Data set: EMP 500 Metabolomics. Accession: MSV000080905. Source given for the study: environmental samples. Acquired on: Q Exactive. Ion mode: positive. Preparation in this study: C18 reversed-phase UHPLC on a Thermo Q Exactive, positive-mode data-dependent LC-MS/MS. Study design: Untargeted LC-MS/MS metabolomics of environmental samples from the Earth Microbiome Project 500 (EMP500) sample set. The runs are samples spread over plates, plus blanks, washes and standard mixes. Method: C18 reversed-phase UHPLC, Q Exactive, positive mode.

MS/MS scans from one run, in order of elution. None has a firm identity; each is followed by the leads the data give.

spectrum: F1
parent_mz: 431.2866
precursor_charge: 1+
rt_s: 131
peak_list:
  70.0654: 29  # C4H8N+
  72.0810: 26  # C4H10N+
  86.0965: 100  # C5H12N+
  120.0807: 14  # C8H10N+
  155.1178: 10  # C8H15N2O+
  159.0916: 16  # C10H11N2+
  163.0478: 10
  173.1284: 28  # C8H17N2O2+
  183.1128: 11  # C9H15N2O2+
  188.0704: 12  # C11H10NO2+
  200.1391: 42  # C9H18N3O2+
  201.1233: 20  # C9H17N2O3+
  261.1594: 13
  291.1057: 47
Assignment: Likely formula C20H38N4O6 ([M+H]+, ion C20H39N4O6+). This scan alone may not settle the call. Confidence 0.90.

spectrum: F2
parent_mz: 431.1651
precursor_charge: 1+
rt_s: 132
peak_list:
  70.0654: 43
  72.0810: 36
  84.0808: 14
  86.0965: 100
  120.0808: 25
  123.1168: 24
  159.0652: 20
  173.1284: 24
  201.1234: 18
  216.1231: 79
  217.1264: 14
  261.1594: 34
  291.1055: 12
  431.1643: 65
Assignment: Tentative formulas, best first: C18H27N2O10+ 0.62. Under C18H27N2O10+: peaks explained: 261.1594 C15H21N2O2+, 216.1231 C10H18NO4+, 201.1234 C9H17N2O3+, 173.1284 C8H17N2O2+, 159.0652 C7H11O4+, 123.1168 C9H15+, 120.0808 C8H10N+, 86.0965 C5H12N+, 84.0808 C5H10N+, 72.0810 C4H10N+, 70.0654 C4H8N+. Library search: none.

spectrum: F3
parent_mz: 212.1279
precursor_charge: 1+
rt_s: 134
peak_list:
  83.0856: 13  # C6H11+ loss of C5H7NO3
  124.1121: 10  # C8H14N+ loss of C3H4O3
  126.0913: 20  # C7H12NO+ loss of C4H6O2
  131.0855: 13  # C10H11+ loss of CH7NO3
  137.0597: 31  # C8H9O2+ loss of C3H9NO
  138.1277: 17  # C9H16N+ loss of C2H2O3
  139.0388: 14  # C7H7O3+ loss of C4H11N
  149.0598: 15  # C9H9O2+ loss of C2H9NO
  149.0961: 29  # C10H13O+ loss of CH5NO2
  152.1069: 11  # C9H14NO+ loss of C2H4O2
  166.1226: 22  # C10H16NO+ loss of CH2O2
  177.0909: 10  # C11H13O2+ loss of H2O + NH3
  194.1175: 92  # C11H16NO2+ loss of H2O
  195.0651: 100
Assignment: Likely formula C11H17NO3 ([M+H]+, ion C11H18NO3+). Confidence 0.72.

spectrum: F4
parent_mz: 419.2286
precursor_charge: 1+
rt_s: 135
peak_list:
  70.0654: 21  # C4H8N+
  72.0810: 16  # C4H10N+
  74.0603: 13  # C3H8NO+
  86.0965: 100  # C5H12N+
  120.0808: 20  # C8H10N+
  129.0658: 26  # C5H9N2O2+
  132.0809: 18  # C9H10N+
  132.1018: 10  # C6H14NO2+
  159.0916: 23  # C10H11N2+
  180.1019: 24  # C10H14NO2+
  187.0866: 21  # C11H11N2O+
  226.1554: 11  # C11H20N3O2+ loss of C10H11NO3
  260.1392: 34  # C14H18N3O2+ loss of C7H13NO3
  288.1339: 24  # C15H18N3O3+ loss of C6H13NO2
Assignment: Likely formula C21H30N4O5 ([M+H]+, ion C21H31N4O5+). This scan alone may not settle the call. Confidence 0.73.
Candidates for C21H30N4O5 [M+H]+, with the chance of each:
  CC(C)C(NC(=O)C1CCCN1C(=O)C(Cc1ccccc1)NC(=O)CN)C(=O)O (in silico) 0.16
  other 0.84

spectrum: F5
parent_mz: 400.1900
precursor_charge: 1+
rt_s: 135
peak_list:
  70.0654: 29  # C4H8N+
  72.0811: 21  # C4H10N+
  86.0965: 100  # C5H12N+
  110.0600: 10  # C6H8NO+
  112.1120: 64  # C7H14N+
  120.0807: 24  # C8H10N+
  128.0706: 44  # C6H10NO2+
  144.0656: 13  # C6H10NO3+
  181.0235: 11  # C7H5N2O4+
  207.1130: 28  # C11H15N2O2+ loss of C7H15NO3S
  225.1961: 13  # C13H25N2O+ loss of C5H5NO4S
  241.1546: 47  # C12H21N2O3+ loss of C6H9NO2S
  269.1493: 35  # C13H21N2O4+ loss of C5H9NOS
  287.1599: 14  # C13H23N2O5+ loss of C5H7NS
Assignment: Ion formula probably C18H30N3O5S+. Confidence 0.59.

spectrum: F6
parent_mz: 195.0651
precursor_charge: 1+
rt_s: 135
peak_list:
  89.0597: 41
  93.0698: 15  # C7H9+ loss of C3H2O4
  108.0807: 54
  111.0440: 11  # C6H7O2+ loss of C4H4O2
  121.0647: 12  # C8H9O+ loss of C2H2O3
  121.1011: 10
  131.0855: 16
  133.0860: 10
  135.0440: 36  # C8H7O2+ loss of C2H4O2
  139.0389: 63  # C7H7O3+ loss of C3H4O
  149.0598: 60  # C9H9O2+ loss of CH2O2
  149.0961: 23
  167.0703: 9  # C9H11O3+ loss of CO
  195.0651: 100  # C10H11O4+ (precursor)
Assignment: Likely formula C10H10O4 ([M+H]+, ion C10H11O4+). Confidence 0.77.

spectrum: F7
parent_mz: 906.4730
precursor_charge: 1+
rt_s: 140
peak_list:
  70.0654: 100  # C4H8N+
  86.0965: 59  # C5H12N+
  125.0709: 54  # C6H9N2O+
  136.0758: 55  # C8H10NO+
  147.0764: 28  # C5H11N2O3+
  159.0918: 46  # C10H11N2+
  185.1648: 37  # C10H21N2O+
  213.1597: 26  # C11H21N2O2+
  230.1142: 17
  248.1239: 42  # C9H18N3O5+
  256.1452: 64  # C15H18N3O+
  284.1389: 85  # C16H18N3O2+
  385.1880: 26
  531.2562: 65
Assignment: Tentatively CCC(C)C(N)C(=O)NC(C(=O)NC(Cc1ccc(O)cc1)C(=O)N1CCCC1C(=O)NC(Cc1c[nH]c2ccccc12)C(=O)NC(C(=O)NC(CCC(N)=O)C(=O)O)C(C)O)C(C)C or a related isomer (C45H63N9O11, [M+H]+). Class: Polypeptides. Confidence 0.52.
Candidates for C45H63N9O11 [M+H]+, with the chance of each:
  CCC(C)C(N)C(=O)NC(C(=O)NC(Cc1ccc(O)cc1)C(=O)N1CCCC1C(=O)NC(Cc1c[nH]c2ccccc12)C(=O)NC(C(=O)NC(CCC(N)=O)C(=O)O)C(C)O)C(C)C 0.28
  CC(C)CC(N)C(=O)NC(C(=O)NC(Cc1ccc(O)cc1)C(=O)N1CCCC1C(=O)NC(Cc1c[nH]c2ccccc12)C(=O)NC(C(=O)NC(CCC(N)=O)C(=O)O)C(C)O)C(C)C (in silico) 0.06
  other 0.66

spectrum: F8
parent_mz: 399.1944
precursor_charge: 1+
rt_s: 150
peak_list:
  70.0654: 6  # C4H8N+
  73.0287: 7  # C3H5O2+
  75.0266: 20  # C3H7S+
  86.0966: 12  # C5H12N+
  89.0598: 7
  98.0602: 8  # C5H8NO+
  110.0601: 21  # C6H8NO+
  136.0757: 5  # C8H10NO+
  142.0864: 100  # C7H12NO2+
  178.0862: 9  # C10H12NO2+
  196.0971: 8  # C10H14NO3+
  210.1126: 18  # C11H16NO3+ loss of C8H15NO2S
  216.1054: 8  # C10H18NO2S+ loss of C9H13NO3
  399.1940: 10  # C19H31N2O5S+ (precursor)
Assignment: Likely formula C19H30N2O5S ([M+H]+, ion C19H31N2O5S+). Confidence 0.75.
Candidates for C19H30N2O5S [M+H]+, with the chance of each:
  CC(CS)C(=O)N1CCCC1(C(=O)O)C(=O)C(C)NC(=O)C1CCCCC1 0.43
  Moveltipril, CC(CSC(=O)C(C)NC(=O)C1CCCCC1)C(=O)N1CCCC1C(=O)O 0.04
  other 0.53
